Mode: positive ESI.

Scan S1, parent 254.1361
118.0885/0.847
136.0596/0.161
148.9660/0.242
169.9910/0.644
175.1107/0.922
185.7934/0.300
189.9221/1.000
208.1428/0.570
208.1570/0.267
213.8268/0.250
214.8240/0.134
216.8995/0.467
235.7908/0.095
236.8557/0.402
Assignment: Ion formula C11H21NNaO4+; adduct and structure open. Another ion of the same compound would help confirm this. Much of the strong signal is not assigned to this ion. tR 282 s.

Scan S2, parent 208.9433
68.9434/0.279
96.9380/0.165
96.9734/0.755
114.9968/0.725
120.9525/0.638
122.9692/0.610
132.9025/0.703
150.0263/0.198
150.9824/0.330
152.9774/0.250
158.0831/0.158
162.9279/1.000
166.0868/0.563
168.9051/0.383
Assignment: Likely inorganic or metal-containing ion. tR 263 s.

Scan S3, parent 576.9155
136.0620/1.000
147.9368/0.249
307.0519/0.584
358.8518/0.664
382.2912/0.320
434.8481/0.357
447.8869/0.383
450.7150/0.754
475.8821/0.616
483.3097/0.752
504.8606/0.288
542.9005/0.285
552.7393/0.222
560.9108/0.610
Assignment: Likely inorganic or metal-containing ion. tR 261 s.

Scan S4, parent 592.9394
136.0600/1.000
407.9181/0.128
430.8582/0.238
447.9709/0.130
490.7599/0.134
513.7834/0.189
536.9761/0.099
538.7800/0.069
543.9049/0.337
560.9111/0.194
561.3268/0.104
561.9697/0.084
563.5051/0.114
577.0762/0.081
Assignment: Likely inorganic or metal-containing ion. tR 257 s.

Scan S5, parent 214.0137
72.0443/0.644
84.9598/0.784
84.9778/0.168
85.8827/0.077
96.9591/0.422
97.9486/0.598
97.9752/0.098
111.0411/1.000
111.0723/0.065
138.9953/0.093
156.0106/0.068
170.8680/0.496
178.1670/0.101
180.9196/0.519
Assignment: Ion formula probably C5H10Cl2N3O2+. A better scan would help confirm this. Much of the strong signal is not assigned to this ion. tR 209 s.

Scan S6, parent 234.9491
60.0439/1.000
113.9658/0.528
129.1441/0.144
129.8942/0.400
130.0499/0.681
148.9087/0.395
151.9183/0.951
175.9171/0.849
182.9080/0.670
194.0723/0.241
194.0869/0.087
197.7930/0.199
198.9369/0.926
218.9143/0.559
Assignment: Likely inorganic or metal-containing ion. tR 336 s.

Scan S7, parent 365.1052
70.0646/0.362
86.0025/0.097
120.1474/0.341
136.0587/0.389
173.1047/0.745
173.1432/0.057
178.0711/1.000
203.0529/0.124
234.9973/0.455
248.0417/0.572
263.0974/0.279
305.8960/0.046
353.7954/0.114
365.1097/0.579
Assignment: Precursor loses C6H10O5 to 203.0529. Small ions: 70.0646 C4H8N+. Commonly read as 70.0646 (proline immonium), though other structures fit. tR 217 s.

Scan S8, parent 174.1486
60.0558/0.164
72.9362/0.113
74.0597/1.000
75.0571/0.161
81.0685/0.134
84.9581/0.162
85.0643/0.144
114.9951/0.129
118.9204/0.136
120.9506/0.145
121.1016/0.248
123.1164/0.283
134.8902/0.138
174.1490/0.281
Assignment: C9H20NO2+; most likely C9H19NO2 as [M+H]+. No structure assigned. tR 303 s.

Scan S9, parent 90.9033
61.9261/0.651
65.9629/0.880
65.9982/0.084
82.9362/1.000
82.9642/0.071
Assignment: Likely inorganic or metal-containing ion. tR 266 s.

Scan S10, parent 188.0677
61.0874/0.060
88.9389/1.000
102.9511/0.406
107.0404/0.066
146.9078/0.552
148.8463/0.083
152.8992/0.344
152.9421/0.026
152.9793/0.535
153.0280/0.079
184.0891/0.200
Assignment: Ion formula C9H11NNaO2+; adduct and structure open. Another ion of the same compound would help confirm this. Much of the strong signal is not assigned to this ion. tR 214 s.

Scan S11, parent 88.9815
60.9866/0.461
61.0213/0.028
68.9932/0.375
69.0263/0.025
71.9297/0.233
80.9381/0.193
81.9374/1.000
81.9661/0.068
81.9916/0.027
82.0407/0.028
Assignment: Likely inorganic or metal-containing ion. tR 250 s.

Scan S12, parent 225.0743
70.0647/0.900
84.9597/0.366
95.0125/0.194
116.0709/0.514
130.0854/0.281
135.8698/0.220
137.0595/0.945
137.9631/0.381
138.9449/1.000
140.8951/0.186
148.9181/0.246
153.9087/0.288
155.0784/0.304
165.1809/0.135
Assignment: Small ions: 116.0709 C5H10NO2+, 95.0125 C5H3O2+, 70.0647 C4H8N+. Commonly read as 70.0647 (proline immonium), though other structures fit. tR 271 s.

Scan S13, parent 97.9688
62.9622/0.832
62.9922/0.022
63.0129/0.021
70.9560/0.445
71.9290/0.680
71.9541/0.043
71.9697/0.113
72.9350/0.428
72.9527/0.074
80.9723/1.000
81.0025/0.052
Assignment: Likely inorganic or metal-containing ion. A better scan would help confirm this. tR 336 s.

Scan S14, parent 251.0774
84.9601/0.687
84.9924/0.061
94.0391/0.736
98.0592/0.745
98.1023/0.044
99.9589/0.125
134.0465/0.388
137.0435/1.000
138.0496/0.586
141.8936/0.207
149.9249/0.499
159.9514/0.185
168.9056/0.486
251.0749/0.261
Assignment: Ranked ion formulas (unconfirmed): C10H11N4O4+ (43% of fragment height). Small ions: 94.0391 C4H4N3+. tR 274 s.

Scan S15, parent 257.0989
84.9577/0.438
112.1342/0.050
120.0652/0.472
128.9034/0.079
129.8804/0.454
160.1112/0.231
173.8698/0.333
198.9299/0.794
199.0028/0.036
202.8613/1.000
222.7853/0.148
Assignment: Small ions: 120.0652 C4H10NO3+. tR 252 s.

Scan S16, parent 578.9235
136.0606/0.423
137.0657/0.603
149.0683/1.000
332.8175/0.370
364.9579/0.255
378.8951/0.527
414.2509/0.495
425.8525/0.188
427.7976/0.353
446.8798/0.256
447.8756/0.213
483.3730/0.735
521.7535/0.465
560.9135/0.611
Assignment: Precursor loses H2O to 560.9135, C5H8O4 to 446.8798. tR 198 s.

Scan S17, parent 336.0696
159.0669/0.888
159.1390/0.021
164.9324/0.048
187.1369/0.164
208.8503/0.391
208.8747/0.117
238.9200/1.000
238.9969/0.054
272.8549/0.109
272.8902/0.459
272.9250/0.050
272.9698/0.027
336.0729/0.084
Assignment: Likely inorganic or metal-containing ion. tR 197 s.

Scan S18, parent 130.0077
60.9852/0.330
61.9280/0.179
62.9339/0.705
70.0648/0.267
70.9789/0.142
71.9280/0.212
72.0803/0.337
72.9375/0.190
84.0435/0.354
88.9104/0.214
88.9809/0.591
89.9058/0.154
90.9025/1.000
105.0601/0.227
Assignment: Likely inorganic or metal-containing ion. tR 208 s.

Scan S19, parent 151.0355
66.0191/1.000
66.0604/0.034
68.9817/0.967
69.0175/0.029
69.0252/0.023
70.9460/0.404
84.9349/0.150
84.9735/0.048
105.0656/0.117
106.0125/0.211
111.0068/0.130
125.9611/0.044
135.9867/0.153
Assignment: No confident match or formula. tR 320 s.

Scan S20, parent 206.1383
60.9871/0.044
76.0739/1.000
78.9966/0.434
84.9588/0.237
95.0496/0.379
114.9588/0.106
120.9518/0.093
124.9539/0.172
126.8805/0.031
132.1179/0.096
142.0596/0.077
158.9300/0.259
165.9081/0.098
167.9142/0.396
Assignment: Ion formula probably C9H20NO4+. Much of the strong signal is not assigned to this ion. tR 315 s.

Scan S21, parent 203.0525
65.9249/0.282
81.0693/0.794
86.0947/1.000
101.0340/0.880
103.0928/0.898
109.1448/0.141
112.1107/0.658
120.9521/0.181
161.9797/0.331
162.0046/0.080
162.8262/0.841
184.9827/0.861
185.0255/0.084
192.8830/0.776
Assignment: Small ions: 101.0340 C3H5N2O2+. tR 331 s.

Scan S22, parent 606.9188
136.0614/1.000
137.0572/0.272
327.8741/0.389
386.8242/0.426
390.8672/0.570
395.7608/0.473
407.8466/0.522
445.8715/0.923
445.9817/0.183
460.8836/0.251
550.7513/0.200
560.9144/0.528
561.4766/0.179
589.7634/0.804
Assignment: Likely inorganic or metal-containing ion. tR 209 s.

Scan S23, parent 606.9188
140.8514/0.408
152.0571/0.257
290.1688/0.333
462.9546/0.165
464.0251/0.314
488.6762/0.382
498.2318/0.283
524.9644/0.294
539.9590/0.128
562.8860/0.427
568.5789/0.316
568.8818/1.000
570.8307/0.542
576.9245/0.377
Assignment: Likely inorganic or metal-containing ion. tR 342 s.

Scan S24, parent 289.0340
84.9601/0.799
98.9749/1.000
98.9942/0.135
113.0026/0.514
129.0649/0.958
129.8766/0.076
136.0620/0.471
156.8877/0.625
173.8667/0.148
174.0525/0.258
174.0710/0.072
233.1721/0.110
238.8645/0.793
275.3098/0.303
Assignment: Precursor loses C6H8O6 to 113.0026. Small ions: 129.0649 C5H9N2O2+. tR 269 s.

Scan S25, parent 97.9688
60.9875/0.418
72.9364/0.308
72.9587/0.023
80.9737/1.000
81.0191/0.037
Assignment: Likely inorganic or metal-containing ion. A better scan would help confirm this. tR 246 s.

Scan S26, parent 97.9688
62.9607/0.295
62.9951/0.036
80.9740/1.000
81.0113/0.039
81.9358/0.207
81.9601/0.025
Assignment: Likely inorganic or metal-containing ion. tR 276 s.

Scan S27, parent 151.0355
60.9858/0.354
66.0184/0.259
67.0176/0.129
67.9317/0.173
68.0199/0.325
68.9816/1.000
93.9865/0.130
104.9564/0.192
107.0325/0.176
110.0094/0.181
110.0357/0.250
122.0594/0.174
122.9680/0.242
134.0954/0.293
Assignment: Unassigned. tR 290 s.

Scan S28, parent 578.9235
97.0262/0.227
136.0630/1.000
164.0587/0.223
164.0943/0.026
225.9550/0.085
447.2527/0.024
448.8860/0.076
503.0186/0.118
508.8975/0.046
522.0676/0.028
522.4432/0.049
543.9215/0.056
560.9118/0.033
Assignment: Ranked ion formulas (unconfirmed): C17H12BrF3KN2O10+ (69% of fragment height). tR 228 s.

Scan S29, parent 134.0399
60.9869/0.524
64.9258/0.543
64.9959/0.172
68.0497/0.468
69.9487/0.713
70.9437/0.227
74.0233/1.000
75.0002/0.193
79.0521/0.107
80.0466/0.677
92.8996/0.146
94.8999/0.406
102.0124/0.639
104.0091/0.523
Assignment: Unknown. tR 233 s.

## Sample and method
Source: Homo sapiens
Instrument: 6540 Q-TOF LC/MS
Preparation in this study: Intracellular metabolites extracted with cold acetonitrile/water and methanol:ACN:water; HSS T3 C18 reversed-phase UPLC, Agilent 6540 Q-TOF, positive mode, data-dependent MS/MS.
Time: 16 h
Treatment: IL-12/IL-18 cytokines
Material: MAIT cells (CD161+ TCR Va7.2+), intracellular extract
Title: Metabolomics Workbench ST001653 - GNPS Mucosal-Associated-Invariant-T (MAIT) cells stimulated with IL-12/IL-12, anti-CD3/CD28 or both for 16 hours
